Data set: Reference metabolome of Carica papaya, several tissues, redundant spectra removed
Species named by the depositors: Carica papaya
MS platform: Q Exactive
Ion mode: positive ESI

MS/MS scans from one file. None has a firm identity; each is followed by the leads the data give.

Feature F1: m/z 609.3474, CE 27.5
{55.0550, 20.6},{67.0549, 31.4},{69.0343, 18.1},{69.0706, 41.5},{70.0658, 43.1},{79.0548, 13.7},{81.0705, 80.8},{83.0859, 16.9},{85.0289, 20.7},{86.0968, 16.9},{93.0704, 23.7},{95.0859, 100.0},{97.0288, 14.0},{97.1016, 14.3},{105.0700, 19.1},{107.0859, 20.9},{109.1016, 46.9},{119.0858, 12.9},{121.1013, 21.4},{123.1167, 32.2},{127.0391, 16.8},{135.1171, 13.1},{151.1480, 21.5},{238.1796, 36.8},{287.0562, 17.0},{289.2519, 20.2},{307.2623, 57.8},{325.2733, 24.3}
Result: Small ions: 151.1480 C11H19+, 135.1171 C10H15+, 123.1167 C9H15+, 121.1013 C9H13+, 119.0858 C9H11+, 109.1016 C8H13+, 107.0859 C8H11+, 105.0700 C8H9+, 97.1016 C7H13+, 97.0288 C5H5O2+, 95.0859 C7H11+, 93.0704 C7H9+, 86.0968 C5H12N+, 85.0289 C4H5O2+, 83.0859 C6H11+, 81.0705 C6H9+, 79.0548 C6H7+, 70.0658 C4H8N+, 69.0706 C5H9+, 69.0343 C4H5O+, 67.0549 C5H7+, 55.0550 C4H7+. Commonly read as 86.0968 (leucine or isoleucine immonium), 70.0658 (proline immonium), though other structures fit.

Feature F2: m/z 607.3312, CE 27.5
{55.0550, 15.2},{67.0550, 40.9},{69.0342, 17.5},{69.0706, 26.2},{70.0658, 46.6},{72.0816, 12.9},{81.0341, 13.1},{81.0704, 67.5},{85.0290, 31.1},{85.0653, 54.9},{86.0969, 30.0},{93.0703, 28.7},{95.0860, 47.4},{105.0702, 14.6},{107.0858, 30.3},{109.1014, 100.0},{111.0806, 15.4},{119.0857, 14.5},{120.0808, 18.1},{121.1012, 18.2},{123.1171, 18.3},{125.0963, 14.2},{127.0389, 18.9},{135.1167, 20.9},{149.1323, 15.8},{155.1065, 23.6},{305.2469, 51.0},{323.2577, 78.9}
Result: Small ions: 149.1323 C11H17+, 135.1167 C10H15+, 125.0963 C8H13O+, 123.1171 C9H15+, 121.1012 C9H13+, 120.0808 C8H10N+, 119.0857 C9H11+, 111.0806 C7H11O+, 109.1014 C8H13+, 107.0858 C8H11+, 105.0702 C8H9+, 95.0860 C7H11+, 93.0703 C7H9+, 86.0969 C5H12N+, 85.0653 C5H9O+, 85.0290 C4H5O2+, 81.0704 C6H9+, 81.0341 C5H5O+, 72.0816 C4H10N+, 70.0658 C4H8N+, 69.0706 C5H9+, 69.0342 C4H5O+, 67.0550 C5H7+, 55.0550 C4H7+. Commonly read as 120.0808 (phenylalanine immonium), 86.0969 (leucine or isoleucine immonium), 70.0658 (proline immonium), though other structures fit.

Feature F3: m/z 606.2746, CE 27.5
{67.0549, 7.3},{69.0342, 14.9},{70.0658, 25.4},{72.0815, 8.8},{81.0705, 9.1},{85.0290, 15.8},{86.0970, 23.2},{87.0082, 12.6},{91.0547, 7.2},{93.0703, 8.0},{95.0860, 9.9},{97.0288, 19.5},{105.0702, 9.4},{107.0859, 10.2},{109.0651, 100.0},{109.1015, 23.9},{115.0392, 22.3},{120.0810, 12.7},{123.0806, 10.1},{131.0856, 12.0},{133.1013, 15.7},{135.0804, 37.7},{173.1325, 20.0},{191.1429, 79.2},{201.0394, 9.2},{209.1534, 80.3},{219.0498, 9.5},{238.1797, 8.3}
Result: Ion formula probably C27H44NO14+. Estimated probability 0.85.
Annotated peaks: 67.0549 C5H7+; 69.0342 C4H5O+; 81.0705 C6H9+; 85.0290 C4H5O2+; 87.0082 C3H3O3+; 91.0547 C7H7+; 93.0703 C7H9+; 95.0860 C7H11+; 97.0288 C5H5O2+; 105.0702 C8H9+; 107.0859 C8H11+; 109.0651 C7H9O+; 109.1015 C8H13+; 115.0392 C5H7O3+; 123.0806 C8H11O+; 131.0856 C10H11+; 133.1013 C10H13+; 135.0804 C9H11O+; 173.1325 C13H17+; 191.1429 C13H19O+; 201.0394 C8H9O6+; 209.1534 C13H21O2+; 219.0498 C8H11O7+; 238.1797 C14H24NO2+
